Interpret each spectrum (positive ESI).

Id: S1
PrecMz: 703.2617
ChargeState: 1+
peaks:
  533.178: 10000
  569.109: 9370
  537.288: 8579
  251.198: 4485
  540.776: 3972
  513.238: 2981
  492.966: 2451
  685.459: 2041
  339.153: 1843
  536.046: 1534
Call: Candidate ion formulas, none certain: C39H40N2NaO9+ (score 0.17, explains 54%). Observed at 18.5 min. CE 35.

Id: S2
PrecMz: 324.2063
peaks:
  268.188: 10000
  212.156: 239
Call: Tentative composition C20H26N3O+. This scan alone may not settle the call. Much of the strong signal is not assigned to this ion. Observed at 18.3 min. CE 35.

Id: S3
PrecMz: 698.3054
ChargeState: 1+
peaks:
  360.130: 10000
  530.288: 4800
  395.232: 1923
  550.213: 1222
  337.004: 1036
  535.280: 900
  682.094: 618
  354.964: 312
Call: Candidate ion formulas, none certain: C30H54NO13P2+ (score 0.39, explains 93%); C35H50NNaO10P+ (score 0.11, explains 93%). Observed at 18.1 min. CE 35.

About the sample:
Listed for the study as a whole: Petroselinum crispum, blank sample
Instrument: LTQ-FT (Thermo Fisher Scientific)
Sample metadata: tissue: shoot; treatment: cultivation shelf grown; cultivar: Paramount; organism: Petroselinum crispum
Data set: LC-MS analysis of parsley
Repository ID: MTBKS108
